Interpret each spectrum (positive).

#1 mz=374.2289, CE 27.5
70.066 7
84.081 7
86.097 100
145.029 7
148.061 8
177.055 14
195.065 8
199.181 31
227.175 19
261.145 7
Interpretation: Tentatively Ile-Ile-Glu, CCC(C)C(N)C(=O)NC(C(=O)NC(CCC(=O)O)C(=O)O)C(C)CC or a related isomer (C17H31N3O6, [M+H]+).
Peak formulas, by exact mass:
- 261.145 C11H21N2O5+
- 227.175 C12H23N2O2+
- 199.181 C11H23N2O+
- 195.065 C10H11O4+
- 177.055 C10H9O3+
- 148.061 C5H10NO4+
- 145.029 C9H5O2+
- 86.097 C5H12N+
- 84.081 C5H10N+
- 70.066 C4H8N+
Structure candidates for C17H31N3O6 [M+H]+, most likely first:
- Ile-Ile-Glu, CCC(C)C(N)C(=O)NC(C(=O)NC(CCC(=O)O)C(=O)O)C(C)CC 0.16
- Leu-Leu-Glu, CC(C)CC(N)C(=O)NC(CC(C)C)C(=O)NC(CCC(=O)O)C(=O)O 0.10
- Ile-Leu-Glu, CCC(C)C(N)C(=O)NC(CC(C)C)C(=O)NC(CCC(=O)O)C(=O)O 0.07
- Leu-Ile-Glu, CCC(C)C(NC(=O)C(N)CC(C)C)C(=O)NC(CCC(=O)O)C(=O)O 0.05
- other 0.62

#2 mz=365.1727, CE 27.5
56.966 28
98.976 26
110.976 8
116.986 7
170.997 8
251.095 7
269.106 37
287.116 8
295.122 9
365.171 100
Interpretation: Unknown.

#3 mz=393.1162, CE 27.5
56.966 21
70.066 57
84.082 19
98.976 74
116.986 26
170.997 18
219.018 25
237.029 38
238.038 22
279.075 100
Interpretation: No confident match or formula.

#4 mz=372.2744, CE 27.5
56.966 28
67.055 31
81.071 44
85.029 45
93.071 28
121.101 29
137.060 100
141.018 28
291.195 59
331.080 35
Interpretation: Best ion formula, uncertain: C20H38NO5+.
Peak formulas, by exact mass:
- 291.195 C18H27O3+ (C2H11NO2 lost)
- 141.018 C6H5O4+
- 137.060 C8H9O2+
- 121.101 C9H13+
- 93.071 C7H9+
- 85.029 C4H5O2+
- 81.071 C6H9+
- 67.055 C5H7+

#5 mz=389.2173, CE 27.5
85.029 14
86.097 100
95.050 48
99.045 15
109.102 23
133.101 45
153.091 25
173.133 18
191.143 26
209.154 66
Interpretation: Mass differences fit C6H12O6 to 209.154. Small ions: 173.133 C13H17+, 133.101 C10H13+, 109.102 C8H13+, 99.045 C5H7O2+, 95.050 C6H7O+, 86.097 C5H12N+, 85.029 C4H5O2+. Commonly read as 86.097 (leucine or isoleucine immonium), though other structures fit.

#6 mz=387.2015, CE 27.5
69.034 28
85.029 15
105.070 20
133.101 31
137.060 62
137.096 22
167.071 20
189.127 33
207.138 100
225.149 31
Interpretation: Mass differences fit C6H10O5 to 225.149, C6H12O6 to 207.138. Small ions: 137.096 C9H13O+, 133.101 C10H13+, 105.070 C8H9+, 85.029 C4H5O2+.

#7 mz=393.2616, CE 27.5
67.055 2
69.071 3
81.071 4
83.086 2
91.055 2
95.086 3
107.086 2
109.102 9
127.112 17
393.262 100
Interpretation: Tentative formulas, best first: C21H38NaO5+ (score 0.09, explains 64%). Small ions: 127.112 C8H15O+, 109.102 C8H13+, 107.086 C8H11+, 95.086 C7H11+, 83.086 C6H11+.

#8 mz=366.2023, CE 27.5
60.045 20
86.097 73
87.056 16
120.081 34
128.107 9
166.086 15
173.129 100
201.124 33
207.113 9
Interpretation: Tentatively Ser-Leu-Phe, CC(C)CC(NC(=O)C(N)CO)C(=O)NC(Cc1ccccc1)C(=O)O or a related isomer (C18H27N3O5, [M+H]+). Class: Polypeptides.
Peak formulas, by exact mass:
- 207.113 C11H15N2O2+
- 201.124 C9H17N2O3+
- 173.129 C8H17N2O2+
- 166.086 C9H12NO2+
- 128.107 C7H14NO+
- 120.081 C8H10N+
- 87.056 C3H7N2O+
- 86.097 C5H12N+
- 60.045 C2H6NO+
Structure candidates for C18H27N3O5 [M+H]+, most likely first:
- Ser-Leu-Phe, CC(C)CC(NC(=O)C(N)CO)C(=O)NC(Cc1ccccc1)C(=O)O 0.26
- Ser-Ile-Phe, CCC(C)C(NC(=O)C(N)CO)C(=O)NC(Cc1ccccc1)C(=O)O 0.07
- other 0.67

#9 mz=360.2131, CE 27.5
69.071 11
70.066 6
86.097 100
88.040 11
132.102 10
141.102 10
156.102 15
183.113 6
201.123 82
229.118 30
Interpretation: Tentatively Leu-Asp-Ile, CCC(C)C(NC(=O)C(CC(=O)O)NC(=O)C(N)CC(C)C)C(=O)O or a related isomer (C16H29N3O6, [M+H]+).
Peak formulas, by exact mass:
- 229.118 C10H17N2O4+
- 201.123 C9H17N2O3+
- 183.113 C9H15N2O2+
- 156.102 C8H14NO2+
- 141.102 C7H13N2O+
- 132.102 C6H14NO2+
- 88.040 C3H6NO2+
- 86.097 C5H12N+
- 70.066 C4H8N+
- 69.071 C5H9+
Structure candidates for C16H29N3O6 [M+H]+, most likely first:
- Ile-Asp-Ile, CCC(C)C(N)C(=O)NC(CC(=O)O)C(=O)NC(C(=O)O)C(C)CC 0.13
- Leu-Asp-Ile, CCC(C)C(NC(=O)C(CC(=O)O)NC(=O)C(N)CC(C)C)C(=O)O 0.08
- Ile-Asp-Leu, CCC(C)C(N)C(=O)NC(CC(=O)O)C(=O)NC(CC(C)C)C(=O)O 0.06
- Leu-Asp-Leu, CC(C)CC(N)C(=O)NC(CC(=O)O)C(=O)NC(CC(C)C)C(=O)O 0.06
- other 0.67

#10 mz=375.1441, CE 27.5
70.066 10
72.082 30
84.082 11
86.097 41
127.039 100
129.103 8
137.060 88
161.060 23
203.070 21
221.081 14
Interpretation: Small ions: 129.103 C6H13N2O+, 127.039 C6H7O3+, 86.097 C5H12N+. Commonly read as 86.097 (leucine or isoleucine immonium), though other structures fit.

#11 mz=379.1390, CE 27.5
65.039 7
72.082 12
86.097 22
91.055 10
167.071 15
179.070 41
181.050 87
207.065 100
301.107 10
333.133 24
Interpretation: Mass differences fit CH2O2 to 333.133. Small ions: 167.071 C9H11O3+, 86.097 C5H12N+. Commonly read as 86.097 (leucine or isoleucine immonium), though other structures fit.

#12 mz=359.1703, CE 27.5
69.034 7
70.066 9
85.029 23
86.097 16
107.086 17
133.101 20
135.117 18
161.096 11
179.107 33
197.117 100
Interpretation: Mass differences fit C6H10O5 to 197.117, C6H12O6 to 179.107. Small ions: 135.117 C10H15+, 133.101 C10H13+, 107.086 C8H11+, 86.097 C5H12N+, 85.029 C4H5O2+. Commonly read as 86.097 (leucine or isoleucine immonium), though other structures fit.

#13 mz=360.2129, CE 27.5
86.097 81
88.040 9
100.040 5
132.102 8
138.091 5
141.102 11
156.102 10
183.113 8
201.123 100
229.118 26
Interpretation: Tentatively Asp-Leu-Ile, CCC(C)C(NC(=O)C(CC(C)C)NC(=O)C(N)CC(=O)O)C(=O)O or a related isomer (C16H29N3O6, [M+H]+). Class: Polypeptides.
Peak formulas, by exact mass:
- 229.118 C10H17N2O4+
- 201.123 C9H17N2O3+
- 183.113 C9H15N2O2+
- 156.102 C8H14NO2+
- 141.102 C7H13N2O+
- 138.091 C8H12NO+
- 132.102 C6H14NO2+
- 100.040 C4H6NO2+
- 88.040 C3H6NO2+
- 86.097 C5H12N+

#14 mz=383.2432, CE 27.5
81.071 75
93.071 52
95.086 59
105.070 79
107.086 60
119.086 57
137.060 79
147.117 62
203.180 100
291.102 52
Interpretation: Mass differences fit C6H12O6 to 203.180. Small ions: 147.117 C11H15+, 137.060 C8H9O2+, 119.086 C9H11+, 107.086 C8H11+, 105.070 C8H9+, 95.086 C7H11+, 93.071 C7H9+.

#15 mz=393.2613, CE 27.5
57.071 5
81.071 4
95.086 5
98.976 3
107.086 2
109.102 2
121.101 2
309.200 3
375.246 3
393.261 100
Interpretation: Small ions: 121.101 C9H13+, 109.102 C8H13+, 107.086 C8H11+, 95.086 C7H11+, 81.071 C6H9+.

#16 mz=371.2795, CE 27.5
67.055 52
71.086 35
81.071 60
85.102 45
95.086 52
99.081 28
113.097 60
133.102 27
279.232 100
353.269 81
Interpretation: A weak lead: MG 18:2;O, C21H38O5, [M+H]+.
Peak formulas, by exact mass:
- 353.269 C21H37O4+ (H2O lost)
- 279.232 C18H31O2+ (C3H8O3 lost)
- 133.102 C10H13+
- 113.097 C7H13O+
- 99.081 C6H11O+
- 95.086 C7H11+
- 85.102 C6H13+
- 81.071 C6H9+
- 71.086 C5H11+
- 67.055 C5H7+

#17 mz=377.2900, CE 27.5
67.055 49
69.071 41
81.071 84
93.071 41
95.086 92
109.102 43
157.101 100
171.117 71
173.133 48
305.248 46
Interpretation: Ion C20H41O6+, likely [M+H]+ of C20H40O6; structure open.
Peak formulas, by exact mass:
- 305.248 C20H33O2+ (H8O4 lost)
- 173.133 C13H17+
- 171.117 C13H15+
- 157.101 C12H13+
- 109.102 C8H13+
- 95.086 C7H11+
- 93.071 C7H9+
- 81.071 C6H9+
- 69.071 C5H9+
- 67.055 C5H7+

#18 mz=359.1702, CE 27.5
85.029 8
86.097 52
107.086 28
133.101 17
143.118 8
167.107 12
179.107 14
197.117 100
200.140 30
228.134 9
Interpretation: Mass differences fit C6H10O5 to 197.117, C6H12O6 to 179.107. Small ions: 143.118 C7H15N2O+, 133.101 C10H13+, 107.086 C8H11+, 86.097 C5H12N+. Commonly read as 86.097 (leucine or isoleucine immonium), though other structures fit.

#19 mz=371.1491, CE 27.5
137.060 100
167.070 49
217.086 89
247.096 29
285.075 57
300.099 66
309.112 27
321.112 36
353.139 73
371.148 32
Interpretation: Tentatively Medioresil, COc1cc(C2OCC3C(c4cc(OC)c(O)c(OC)c4)OCC23)ccc1O (C21H24O7, [M+H-H2O]+).
Peak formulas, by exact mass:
- 371.148 C21H23O6+ precursor
- 353.139 C21H21O5+ (H2O lost)
- 321.112 C20H17O4+ (CH6O2 lost)
- 309.112 C19H17O4+ (C2H6O2 lost)
- 300.099 C17H16O5+•
- 285.075 C16H13O5+ (C5H10O lost)
- 247.096 C14H15O4+
- 217.086 C13H13O3+
- 167.070 C9H11O3+
- 137.060 C8H9O2+
Structure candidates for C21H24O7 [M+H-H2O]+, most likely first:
- Medioresil, COc1cc(C2OCC3C(c4cc(OC)c(O)c(OC)c4)OCC23)ccc1O 0.53
- other 0.47

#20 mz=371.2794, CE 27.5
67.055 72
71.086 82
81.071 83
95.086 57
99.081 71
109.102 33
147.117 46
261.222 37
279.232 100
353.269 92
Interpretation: Ion C21H39O5+, likely [M+H]+ of C21H38O5; structure open.
Peak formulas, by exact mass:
- 353.269 C21H37O4+ (H2O lost)
- 279.232 C18H31O2+ (C3H8O3 lost)
- 261.222 C18H29O+
- 147.117 C11H15+
- 109.102 C8H13+
- 99.081 C6H11O+
- 95.086 C7H11+
- 81.071 C6H9+
- 71.086 C5H11+
- 67.055 C5H7+

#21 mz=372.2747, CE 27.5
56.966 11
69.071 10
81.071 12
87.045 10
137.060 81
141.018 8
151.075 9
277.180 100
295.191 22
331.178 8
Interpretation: Best ion formula, uncertain: C20H38NO5+.
Peak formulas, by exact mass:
- 295.191 C17H27O4+ (C3H11NO lost)
- 277.180 C17H25O3+ (C3H13NO2 lost)
- 151.075 C9H11O2+
- 141.018 C6H5O4+
- 137.060 C8H9O2+
- 87.045 C4H7O2+
- 81.071 C6H9+
- 69.071 C5H9+

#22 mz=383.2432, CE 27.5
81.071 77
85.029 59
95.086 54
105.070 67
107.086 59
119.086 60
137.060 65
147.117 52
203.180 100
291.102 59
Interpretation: Mass differences fit C6H12O6 to 203.180. Small ions: 147.117 C11H15+, 119.086 C9H11+, 107.086 C8H11+, 105.070 C8H9+, 95.086 C7H11+, 85.029 C4H5O2+, 81.071 C6H9+.

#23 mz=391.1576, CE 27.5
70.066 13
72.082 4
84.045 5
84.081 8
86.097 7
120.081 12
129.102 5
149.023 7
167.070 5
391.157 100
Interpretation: Small ions: 129.102 C6H13N2O+, 120.081 C8H10N+, 86.097 C5H12N+, 84.081 C5H10N+, 84.045 C4H6NO+. Commonly read as 120.081 (phenylalanine immonium), 86.097 (leucine or isoleucine immonium), 84.081 (lysine or pipecolate immonium), though other structures fit.

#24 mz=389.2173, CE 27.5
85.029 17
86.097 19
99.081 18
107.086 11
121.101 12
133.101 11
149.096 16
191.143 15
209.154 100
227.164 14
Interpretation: Mass differences fit C6H10O5 to 227.164, C6H12O6 to 209.154. Small ions: 149.096 C10H13O+, 133.101 C10H13+, 121.101 C9H13+, 107.086 C8H11+, 99.081 C6H11O+, 86.097 C5H12N+, 85.029 C4H5O2+. Commonly read as 86.097 (leucine or isoleucine immonium), though other structures fit.

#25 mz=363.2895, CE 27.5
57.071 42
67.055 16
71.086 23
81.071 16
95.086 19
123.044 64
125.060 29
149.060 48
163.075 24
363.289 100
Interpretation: Tentatively 2-Heptadecanone, 1-(3,5-dihydroxyphenyl)-, CCCCCCCCCCCCCCCC(=O)Cc1cc(O)cc(O)c1 or a related isomer (C23H38O3, [M+H]+).
Peak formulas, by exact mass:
- 363.289 C23H39O3+ precursor
- 163.075 C10H11O2+
- 149.060 C9H9O2+
- 125.060 C7H9O2+
- 123.044 C7H7O2+
- 95.086 C7H11+
- 81.071 C6H9+
- 71.086 C5H11+
- 67.055 C5H7+
- 57.071 C4H9+
Structure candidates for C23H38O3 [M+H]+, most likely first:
- 2-Heptadecanone, 1-(3,5-dihydroxyphenyl)-, CCCCCCCCCCCCCCCC(=O)Cc1cc(O)cc(O)c1 0.67
- other 0.33

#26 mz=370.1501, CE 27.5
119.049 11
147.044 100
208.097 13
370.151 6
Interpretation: Ion C17H24NO8+, likely [M+H]+ of C17H23NO8; structure open.
Peak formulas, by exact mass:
- 370.151 C17H24NO8+ precursor
- 208.097 C11H14NO3+
- 147.044 C9H7O2+
- 119.049 C8H7O+
Structure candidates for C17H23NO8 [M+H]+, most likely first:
- O=C(C=Cc1ccc(O)cc1)NCCOC1OC(CO)C(O)C(O)C1O (in silico) 0.11
- O=C(C=Cc1ccc(OC2OC(CO)C(O)C(O)C2O)cc1)NCCO (in silico) 0.08
- other 0.81

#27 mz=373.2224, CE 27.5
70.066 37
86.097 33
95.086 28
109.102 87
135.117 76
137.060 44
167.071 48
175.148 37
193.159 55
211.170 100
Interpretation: Mass differences fit C6H10O5 to 211.170, C6H12O6 to 193.159. Small ions: 167.071 C9H11O3+, 137.060 C8H9O2+, 135.117 C10H15+, 109.102 C8H13+, 95.086 C7H11+.

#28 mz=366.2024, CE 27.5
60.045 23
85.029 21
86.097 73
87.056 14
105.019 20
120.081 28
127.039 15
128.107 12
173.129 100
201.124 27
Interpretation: Tentatively Ser-Leu-Phe, CC(C)CC(NC(=O)C(N)CO)C(=O)NC(Cc1ccccc1)C(=O)O or a related isomer (C18H27N3O5, [M+H]+). Class: Polypeptides.
Peak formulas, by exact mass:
- 201.124 C9H17N2O3+
- 173.129 C8H17N2O2+
- 128.107 C7H14NO+
- 127.039 C6H7O3+
- 120.081 C8H10N+
- 105.019 C3H5O4+
- 87.056 C3H7N2O+
- 86.097 C5H12N+
- 85.029 C4H5O2+
- 60.045 C2H6NO+
Structure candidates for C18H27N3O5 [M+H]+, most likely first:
- Ser-Leu-Phe, CC(C)CC(NC(=O)C(N)CO)C(=O)NC(Cc1ccccc1)C(=O)O 0.26
- Ser-Ile-Phe, CCC(C)C(NC(=O)C(N)CO)C(=O)NC(Cc1ccccc1)C(=O)O 0.07
- other 0.67

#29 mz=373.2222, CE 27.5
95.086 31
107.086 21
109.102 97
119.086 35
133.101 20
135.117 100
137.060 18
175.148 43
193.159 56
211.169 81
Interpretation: Ion C19H33O7+, likely [M+H]+ of C19H32O7; structure open.
Peak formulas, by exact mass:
- 211.169 C13H23O2+
- 193.159 C13H21O+
- 175.148 C13H19+
- 137.060 C8H9O2+
- 135.117 C10H15+
- 133.101 C10H13+
- 119.086 C9H11+
- 109.102 C8H13+
- 107.086 C8H11+
- 95.086 C7H11+
Structure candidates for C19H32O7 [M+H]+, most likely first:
- CC1=CC(=O)CC(C)(C)C1CCC(C)OC1OC(CO)C(O)C(O)C1O 0.12
- other 0.88

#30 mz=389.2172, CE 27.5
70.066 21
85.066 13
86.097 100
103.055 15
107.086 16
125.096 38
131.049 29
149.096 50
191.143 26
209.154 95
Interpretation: Mass differences fit C6H12O6 to 209.154. Small ions: 149.096 C10H13O+, 125.096 C8H13O+, 107.086 C8H11+, 103.055 C8H7+, 86.097 C5H12N+. Commonly read as 86.097 (leucine or isoleucine immonium), though other structures fit.

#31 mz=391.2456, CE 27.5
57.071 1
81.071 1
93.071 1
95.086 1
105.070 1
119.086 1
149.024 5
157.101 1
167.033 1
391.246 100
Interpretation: Best ion formula, uncertain: C21H36NaO5+.
Peak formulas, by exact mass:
- 391.246 C21H36NaO5+ precursor
- 157.101 C12H13+
- 149.024 C8H5O3+
- 119.086 C9H11+
- 105.070 C8H9+
- 95.086 C7H11+
- 93.071 C7H9+
- 81.071 C6H9+
- 57.071 C4H9+

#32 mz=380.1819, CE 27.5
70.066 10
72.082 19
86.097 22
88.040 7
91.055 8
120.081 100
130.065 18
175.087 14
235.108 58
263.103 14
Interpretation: Tentatively Asp-Phe-Val, CC(C)C(NC(=O)C(Cc1ccccc1)NC(=O)C(N)CC(=O)O)C(=O)O or a related isomer (C18H25N3O6, [M+H]+). Class: Polypeptides.
Peak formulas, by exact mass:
- 263.103 C13H15N2O4+
- 235.108 C12H15N2O3+
- 175.087 C10H11N2O+
- 130.065 C9H8N+
- 120.081 C8H10N+
- 91.055 C7H7+
- 88.040 C3H6NO2+
- 86.097 C5H12N+
- 72.082 C4H10N+
- 70.066 C4H8N+
Structure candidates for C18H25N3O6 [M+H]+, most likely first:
- Asp-Phe-Val, CC(C)C(NC(=O)C(Cc1ccccc1)NC(=O)C(N)CC(=O)O)C(=O)O 0.65
- other 0.35

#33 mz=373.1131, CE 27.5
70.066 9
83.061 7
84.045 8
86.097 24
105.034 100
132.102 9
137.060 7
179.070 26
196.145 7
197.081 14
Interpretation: Mass differences fit C6H8O6 to 197.081. Small ions: 132.102 C6H14NO2+, 86.097 C5H12N+, 84.045 C4H6NO+, 83.061 C4H7N2+. Commonly read as 86.097 (leucine or isoleucine immonium), though other structures fit.

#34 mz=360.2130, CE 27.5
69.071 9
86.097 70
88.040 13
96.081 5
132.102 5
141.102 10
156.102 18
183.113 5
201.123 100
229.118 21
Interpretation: Tentatively Asp-Leu-Ile, CCC(C)C(NC(=O)C(CC(C)C)NC(=O)C(N)CC(=O)O)C(=O)O or a related isomer (C16H29N3O6, [M+H]+). Class: Polypeptides.
Peak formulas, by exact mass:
- 229.118 C10H17N2O4+
- 201.123 C9H17N2O3+
- 183.113 C9H15N2O2+
- 156.102 C8H14NO2+
- 141.102 C7H13N2O+
- 132.102 C6H14NO2+
- 96.081 C6H10N+
- 88.040 C3H6NO2+
- 86.097 C5H12N+
- 69.071 C5H9+
Structure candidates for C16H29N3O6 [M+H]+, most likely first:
- Asp-Ile-Ile, CCC(C)C(NC(=O)C(NC(=O)C(N)CC(=O)O)C(C)CC)C(=O)O 0.11
- Asp-Leu-Ile, CCC(C)C(NC(=O)C(CC(C)C)NC(=O)C(N)CC(=O)O)C(=O)O 0.08
- Asp-Leu-Leu, CC(C)CC(NC(=O)C(CC(C)C)NC(=O)C(N)CC(=O)O)C(=O)O 0.07
- Asp-Ile-Leu, CCC(C)C(NC(=O)C(N)CC(=O)O)C(=O)NC(CC(C)C)C(=O)O 0.07
- other 0.67

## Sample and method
Study organism: Bassia scoparia
MS platform: Q Exactive
Title: Reference metabolome of Bassia scoparia, several tissues, redundant spectra removed
